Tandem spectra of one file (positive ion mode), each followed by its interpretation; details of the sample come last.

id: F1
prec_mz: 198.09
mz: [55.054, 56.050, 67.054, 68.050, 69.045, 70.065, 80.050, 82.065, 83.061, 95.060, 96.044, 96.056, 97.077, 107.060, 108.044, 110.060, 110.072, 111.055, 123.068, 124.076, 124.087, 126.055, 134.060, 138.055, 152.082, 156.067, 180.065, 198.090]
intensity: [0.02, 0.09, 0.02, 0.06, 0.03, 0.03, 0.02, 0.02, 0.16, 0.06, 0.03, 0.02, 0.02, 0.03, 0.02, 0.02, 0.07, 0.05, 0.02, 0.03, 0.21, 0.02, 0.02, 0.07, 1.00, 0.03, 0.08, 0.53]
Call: Small ions: 68.050 C4H6N+, 56.050 C3H6N+. Observed at 7.7 min.

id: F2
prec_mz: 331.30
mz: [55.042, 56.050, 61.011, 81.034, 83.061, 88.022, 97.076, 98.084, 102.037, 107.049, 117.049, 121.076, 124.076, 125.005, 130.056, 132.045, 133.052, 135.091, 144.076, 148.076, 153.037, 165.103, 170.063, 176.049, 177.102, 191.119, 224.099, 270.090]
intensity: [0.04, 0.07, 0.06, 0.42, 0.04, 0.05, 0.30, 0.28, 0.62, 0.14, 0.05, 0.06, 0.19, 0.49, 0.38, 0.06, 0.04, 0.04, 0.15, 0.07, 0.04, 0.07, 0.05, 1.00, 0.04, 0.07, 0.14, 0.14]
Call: Small ions: 124.076 C7H10NO+, 121.076 C7H9N2+, 107.049 C7H7O+, 97.076 C5H9N2+, 81.034 C5H5O+, 56.050 C3H6N+. Observed at 7.7 min.

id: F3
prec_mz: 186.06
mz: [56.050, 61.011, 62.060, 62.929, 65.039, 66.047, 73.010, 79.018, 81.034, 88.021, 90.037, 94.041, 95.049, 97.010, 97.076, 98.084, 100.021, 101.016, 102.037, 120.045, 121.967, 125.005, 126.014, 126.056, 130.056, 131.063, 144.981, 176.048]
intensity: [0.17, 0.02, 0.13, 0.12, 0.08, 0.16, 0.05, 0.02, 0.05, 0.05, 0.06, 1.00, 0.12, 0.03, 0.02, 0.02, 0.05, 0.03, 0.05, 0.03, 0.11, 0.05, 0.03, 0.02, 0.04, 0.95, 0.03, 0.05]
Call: Small ions: 95.049 C6H7O+, 65.039 C5H5+, 62.060 C2H8NO+, 56.050 C3H6N+. Observed at 7.7 min.

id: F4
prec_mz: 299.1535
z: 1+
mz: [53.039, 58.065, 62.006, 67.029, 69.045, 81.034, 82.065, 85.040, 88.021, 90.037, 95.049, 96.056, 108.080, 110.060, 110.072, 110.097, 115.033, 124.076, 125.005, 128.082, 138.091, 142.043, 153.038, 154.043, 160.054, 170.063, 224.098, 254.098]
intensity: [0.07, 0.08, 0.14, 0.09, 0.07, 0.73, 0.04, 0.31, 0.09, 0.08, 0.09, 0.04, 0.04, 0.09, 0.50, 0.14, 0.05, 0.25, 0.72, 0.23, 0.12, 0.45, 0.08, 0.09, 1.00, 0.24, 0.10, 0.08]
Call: Small ions: 128.082 C5H10N3O+, 124.076 C7H10NO+, 110.097 C7H12N+, 110.072 C5H8N3+, 110.060 C6H8NO+, 95.049 C6H7O+, 85.040 C3H5N2O+, 81.034 C5H5O+, 69.045 C3H5N2+, 67.029 C3H3N2+, 58.065 C3H8N+, 53.039 C4H5+. Observed at 7.7 min.

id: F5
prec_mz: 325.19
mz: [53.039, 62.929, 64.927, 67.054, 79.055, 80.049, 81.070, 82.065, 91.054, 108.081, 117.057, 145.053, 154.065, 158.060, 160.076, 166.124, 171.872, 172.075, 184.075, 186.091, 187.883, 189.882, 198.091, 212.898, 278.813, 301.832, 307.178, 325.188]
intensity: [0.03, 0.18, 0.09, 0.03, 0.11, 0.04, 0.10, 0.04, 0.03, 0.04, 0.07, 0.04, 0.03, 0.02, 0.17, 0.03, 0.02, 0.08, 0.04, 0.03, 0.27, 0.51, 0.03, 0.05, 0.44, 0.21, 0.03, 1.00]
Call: Small ions: 172.075 C11H10NO+, 108.081 C7H10N+, 91.054 C7H7+, 82.065 C5H8N+, 81.070 C6H9+, 80.049 C5H6N+, 79.055 C6H7+, 53.039 C4H5+. Observed at 7.7 min.

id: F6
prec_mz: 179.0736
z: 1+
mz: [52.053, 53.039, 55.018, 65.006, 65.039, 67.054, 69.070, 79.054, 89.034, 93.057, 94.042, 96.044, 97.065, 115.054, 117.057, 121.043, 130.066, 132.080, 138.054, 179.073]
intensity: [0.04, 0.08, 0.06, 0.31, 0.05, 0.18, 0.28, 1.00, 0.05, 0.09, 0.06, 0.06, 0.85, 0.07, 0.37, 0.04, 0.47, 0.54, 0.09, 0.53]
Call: Small ions: 69.070 C5H9+. Observed at 7.8 min.

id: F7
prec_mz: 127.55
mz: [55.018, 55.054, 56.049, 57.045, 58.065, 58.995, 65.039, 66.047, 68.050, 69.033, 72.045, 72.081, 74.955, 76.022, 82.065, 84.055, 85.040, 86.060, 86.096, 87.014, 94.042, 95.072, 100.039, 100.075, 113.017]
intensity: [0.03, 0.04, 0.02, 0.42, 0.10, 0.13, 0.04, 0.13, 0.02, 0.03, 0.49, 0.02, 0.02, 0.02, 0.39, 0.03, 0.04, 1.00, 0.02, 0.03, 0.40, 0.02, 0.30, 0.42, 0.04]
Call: Not annotated. Observed at 7.9 min.

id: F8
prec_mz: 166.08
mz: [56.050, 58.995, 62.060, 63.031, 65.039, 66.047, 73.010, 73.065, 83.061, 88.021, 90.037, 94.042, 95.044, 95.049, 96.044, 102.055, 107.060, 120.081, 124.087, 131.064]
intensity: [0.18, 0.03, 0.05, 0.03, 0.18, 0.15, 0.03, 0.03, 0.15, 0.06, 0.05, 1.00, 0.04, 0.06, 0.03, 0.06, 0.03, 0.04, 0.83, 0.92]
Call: Unknown. Observed at 7.9 min.

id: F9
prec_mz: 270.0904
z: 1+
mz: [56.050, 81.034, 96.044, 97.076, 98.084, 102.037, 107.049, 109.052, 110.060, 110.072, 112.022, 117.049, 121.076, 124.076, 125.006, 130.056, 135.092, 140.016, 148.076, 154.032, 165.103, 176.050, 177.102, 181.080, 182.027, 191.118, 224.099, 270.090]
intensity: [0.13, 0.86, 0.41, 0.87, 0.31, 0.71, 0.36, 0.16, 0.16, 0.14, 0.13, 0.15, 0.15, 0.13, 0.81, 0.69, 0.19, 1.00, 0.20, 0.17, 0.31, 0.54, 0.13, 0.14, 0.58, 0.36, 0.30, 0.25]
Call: Small ions: 135.092 C8H11N2+, 124.076 C7H10NO+, 121.076 C7H9N2+, 110.072 C5H8N3+, 110.060 C6H8NO+, 97.076 C5H9N2+, 96.044 C5H6NO+, 81.034 C5H5O+, 56.050 C3H6N+. Observed at 7.9 min.

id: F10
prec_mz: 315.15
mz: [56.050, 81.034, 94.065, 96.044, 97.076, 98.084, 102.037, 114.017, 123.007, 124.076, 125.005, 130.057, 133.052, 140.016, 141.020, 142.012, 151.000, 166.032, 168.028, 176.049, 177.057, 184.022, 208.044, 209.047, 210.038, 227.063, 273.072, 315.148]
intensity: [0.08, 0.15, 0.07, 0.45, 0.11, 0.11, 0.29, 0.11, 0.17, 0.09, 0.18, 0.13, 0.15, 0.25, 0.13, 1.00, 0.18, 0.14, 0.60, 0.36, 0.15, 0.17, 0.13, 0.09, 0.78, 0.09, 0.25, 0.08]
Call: Small ions: 97.076 C5H9N2+, 96.044 C5H6NO+, 94.065 C6H8N+, 81.034 C5H5O+, 56.050 C3H6N+. Observed at 7.9 min.

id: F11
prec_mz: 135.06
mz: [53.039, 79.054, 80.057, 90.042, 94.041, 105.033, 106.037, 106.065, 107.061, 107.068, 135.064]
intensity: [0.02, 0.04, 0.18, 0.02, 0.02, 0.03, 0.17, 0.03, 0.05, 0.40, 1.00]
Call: No confident match or formula. Observed at 8.0 min.

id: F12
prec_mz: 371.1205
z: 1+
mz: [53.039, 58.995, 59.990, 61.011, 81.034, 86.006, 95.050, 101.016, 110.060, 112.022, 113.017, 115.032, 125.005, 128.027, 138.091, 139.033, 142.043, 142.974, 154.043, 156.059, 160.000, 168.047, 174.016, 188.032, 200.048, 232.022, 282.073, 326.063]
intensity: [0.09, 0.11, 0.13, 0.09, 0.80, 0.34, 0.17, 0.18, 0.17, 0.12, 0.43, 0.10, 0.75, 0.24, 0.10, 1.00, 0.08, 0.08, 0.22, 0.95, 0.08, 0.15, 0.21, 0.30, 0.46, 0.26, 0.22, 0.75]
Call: Small ions: 110.060 C6H8NO+, 95.050 C6H7O+, 81.034 C5H5O+, 53.039 C4H5+. Observed at 8.1 min.

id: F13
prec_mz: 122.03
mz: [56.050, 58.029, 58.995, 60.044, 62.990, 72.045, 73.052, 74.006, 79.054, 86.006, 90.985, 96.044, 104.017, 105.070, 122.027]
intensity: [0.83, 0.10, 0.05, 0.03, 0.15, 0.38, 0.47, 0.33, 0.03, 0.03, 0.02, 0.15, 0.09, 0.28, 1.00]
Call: No annotation. Observed at 8.1 min.

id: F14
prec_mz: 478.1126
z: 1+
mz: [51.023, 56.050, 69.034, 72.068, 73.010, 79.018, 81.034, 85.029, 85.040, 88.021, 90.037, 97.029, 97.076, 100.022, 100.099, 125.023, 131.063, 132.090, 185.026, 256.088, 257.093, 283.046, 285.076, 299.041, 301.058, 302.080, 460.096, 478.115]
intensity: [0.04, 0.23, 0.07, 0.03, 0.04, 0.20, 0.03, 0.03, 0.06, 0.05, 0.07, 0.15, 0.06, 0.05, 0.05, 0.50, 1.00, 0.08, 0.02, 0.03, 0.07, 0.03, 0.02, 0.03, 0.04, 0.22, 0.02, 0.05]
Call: Small ions: 97.076 C5H9N2+, 97.029 C5H5O2+, 85.040 C3H5N2O+, 79.018 C5H3O+, 69.034 C4H5O+, 56.050 C3H6N+. Observed at 8.3 min.

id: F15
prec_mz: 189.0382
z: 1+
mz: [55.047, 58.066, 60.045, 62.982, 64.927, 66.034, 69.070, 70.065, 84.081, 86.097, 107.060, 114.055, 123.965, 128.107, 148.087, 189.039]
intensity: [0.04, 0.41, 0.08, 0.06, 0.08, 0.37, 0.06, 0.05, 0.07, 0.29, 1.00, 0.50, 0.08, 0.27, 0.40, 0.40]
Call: Small ions: 66.034 C4H4N+. Observed at 8.3 min.

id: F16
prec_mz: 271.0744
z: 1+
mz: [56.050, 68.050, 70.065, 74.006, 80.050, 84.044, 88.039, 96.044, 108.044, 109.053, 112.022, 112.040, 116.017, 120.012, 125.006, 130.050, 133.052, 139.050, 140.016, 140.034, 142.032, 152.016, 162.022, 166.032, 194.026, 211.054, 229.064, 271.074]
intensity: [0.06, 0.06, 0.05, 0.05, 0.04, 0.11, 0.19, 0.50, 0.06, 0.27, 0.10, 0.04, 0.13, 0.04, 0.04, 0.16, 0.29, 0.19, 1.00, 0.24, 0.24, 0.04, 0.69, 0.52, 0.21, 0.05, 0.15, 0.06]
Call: Small ions: 140.034 C6H6NO3+, 139.050 C6H7N2O2+, 130.050 C5H8NO3+, 108.044 C6H6NO+, 96.044 C5H6NO+, 88.039 C3H6NO2+, 84.044 C4H6NO+, 70.065 C4H8N+, 68.050 C4H6N+, 56.050 C3H6N+. Observed at 8.3 min.

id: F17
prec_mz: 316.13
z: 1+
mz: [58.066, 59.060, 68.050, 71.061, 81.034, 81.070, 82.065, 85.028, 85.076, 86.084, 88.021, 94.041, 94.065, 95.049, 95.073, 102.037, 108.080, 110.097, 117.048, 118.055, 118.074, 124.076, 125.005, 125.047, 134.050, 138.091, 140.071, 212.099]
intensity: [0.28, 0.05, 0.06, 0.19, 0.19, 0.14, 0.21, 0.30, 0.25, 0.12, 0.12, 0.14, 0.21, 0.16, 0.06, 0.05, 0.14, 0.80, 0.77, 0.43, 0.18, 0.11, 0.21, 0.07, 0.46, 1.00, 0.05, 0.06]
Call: Small ions: 124.076 C7H10NO+, 110.097 C7H12N+, 108.080 C7H10N+, 95.049 C6H7O+, 94.065 C6H8N+, 85.076 C4H9N2+, 85.028 C4H5O2+, 82.065 C5H8N+, 81.070 C6H9+, 81.034 C5H5O+, 71.061 C3H7N2+, 68.050 C4H6N+, 58.066 C3H8N+. Observed at 8.4 min.

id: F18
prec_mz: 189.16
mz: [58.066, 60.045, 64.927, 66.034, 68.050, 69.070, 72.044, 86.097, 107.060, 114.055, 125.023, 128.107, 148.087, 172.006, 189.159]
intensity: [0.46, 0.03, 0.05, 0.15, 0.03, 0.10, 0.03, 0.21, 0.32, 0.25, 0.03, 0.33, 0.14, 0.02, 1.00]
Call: Small ions: 128.107 C7H14NO+, 86.097 C5H12N+, 72.044 C3H6NO+, 69.070 C5H9+, 60.045 C2H6NO+, 58.066 C3H8N+. Observed at 8.4 min.

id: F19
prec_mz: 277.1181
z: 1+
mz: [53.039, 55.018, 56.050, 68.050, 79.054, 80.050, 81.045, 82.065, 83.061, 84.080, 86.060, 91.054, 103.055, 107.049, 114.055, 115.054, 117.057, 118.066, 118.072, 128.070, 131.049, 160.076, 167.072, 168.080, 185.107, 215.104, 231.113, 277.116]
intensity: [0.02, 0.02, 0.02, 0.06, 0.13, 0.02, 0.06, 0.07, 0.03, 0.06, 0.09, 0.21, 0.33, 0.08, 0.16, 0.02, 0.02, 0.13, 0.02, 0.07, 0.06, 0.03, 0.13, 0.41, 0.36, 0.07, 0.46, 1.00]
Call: Small ions: 131.049 C9H7O+, 118.066 C8H8N+, 115.054 C9H7+, 114.055 C5H8NO2+, 107.049 C7H7O+, 103.055 C8H7+, 91.054 C7H7+, 86.060 C4H8NO+, 83.061 C4H7N2+, 82.065 C5H8N+, 81.045 C4H5N2+, 79.054 C6H7+, 68.050 C4H6N+, 56.050 C3H6N+, 55.018 C3H3O+, 53.039 C4H5+. Observed at 8.4 min.

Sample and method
Organism or sample type: Homo sapiens
MS platform: Q Exactive
Material: urine
Method: pHILIC, Q Exactive, positive mode MS/MS
Clinical group: resistant hypertension patients
Smoking: ExSmoker
Extract: chloroform/methanol/water (1:3:1)
Dataset: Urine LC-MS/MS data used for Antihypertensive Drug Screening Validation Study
